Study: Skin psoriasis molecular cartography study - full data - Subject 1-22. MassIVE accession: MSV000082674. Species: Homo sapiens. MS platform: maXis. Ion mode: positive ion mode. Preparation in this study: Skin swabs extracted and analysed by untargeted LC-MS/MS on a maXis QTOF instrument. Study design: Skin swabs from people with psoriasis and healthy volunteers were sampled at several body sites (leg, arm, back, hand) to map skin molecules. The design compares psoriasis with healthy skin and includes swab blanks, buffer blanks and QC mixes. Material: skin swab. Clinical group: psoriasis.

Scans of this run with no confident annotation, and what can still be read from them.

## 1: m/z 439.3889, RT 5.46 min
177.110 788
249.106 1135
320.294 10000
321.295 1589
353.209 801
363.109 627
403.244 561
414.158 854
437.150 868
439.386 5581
[M]+ of C26H51N2O3; probably CCCCCC=CCC=CCCCCCCCC(=O)NCCC[N+](C)(C)CC(O)CO or a near isomer. This scan alone may not settle the call. Confidence 0.71.
Assigned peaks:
- 439.386 C26H51N2O3+ (precursor)
- 320.294 C21H38NO+
Structure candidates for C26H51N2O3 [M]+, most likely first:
- 71% CCCCCC=CCC=CCCCCCCCC(=O)NCCC[N+](C)(C)CC(O)CO
- 29% not listed

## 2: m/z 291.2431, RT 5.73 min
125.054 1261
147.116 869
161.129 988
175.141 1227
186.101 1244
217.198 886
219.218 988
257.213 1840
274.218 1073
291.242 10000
Tentative composition C18H31N2O+. This scan alone may not settle the call.

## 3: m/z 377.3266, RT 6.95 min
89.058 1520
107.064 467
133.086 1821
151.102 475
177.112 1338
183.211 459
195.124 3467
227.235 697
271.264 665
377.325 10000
Tentatively 2-[2-[2-(2-tridecoxyethoxy)ethoxy]ethoxy]ethanol, CCCCCCCCCCCCCOCCOCCOCCOCCO or a related isomer (C21H44O5, [M+H]+). Confidence 0.54.
Assigned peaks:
- 377.325 C21H45O5+ (precursor)
- 271.264 C17H35O2+
- 227.235 C15H31O+
- 195.124 C8H19O5+
- 183.211 C13H27+
Structure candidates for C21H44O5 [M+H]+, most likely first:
- 54% 2-[2-[2-(2-tridecoxyethoxy)ethoxy]ethoxy]ethanol, CCCCCCCCCCCCCOCCOCCOCCOCCO
- 4% 2-[2-[2-[2-(11-methyldodecoxy)ethoxy]ethoxy]ethoxy]ethanol, CC(C)CCCCCCCCCCOCCOCCOCCOCCO
- 42% not listed

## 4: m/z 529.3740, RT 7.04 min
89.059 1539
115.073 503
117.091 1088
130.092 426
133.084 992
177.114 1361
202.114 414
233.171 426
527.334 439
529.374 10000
Tentative composition C27H54NaO8+. Another ion of the same compound would help confirm this.

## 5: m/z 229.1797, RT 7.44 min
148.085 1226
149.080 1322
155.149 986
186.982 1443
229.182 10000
Tentative composition C13H25O3+.

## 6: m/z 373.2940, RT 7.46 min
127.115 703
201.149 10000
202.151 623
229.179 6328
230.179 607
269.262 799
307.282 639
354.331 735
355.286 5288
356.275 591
Tentative composition C21H41O5+.
Assigned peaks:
- 355.286 C21H39O4+
- 229.179 C13H25O3+
- 201.149 C11H21O3+

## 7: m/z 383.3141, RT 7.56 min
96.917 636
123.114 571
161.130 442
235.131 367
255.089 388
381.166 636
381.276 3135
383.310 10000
The ion is C21H44NaO4+. Another ion of the same compound would help confirm this.
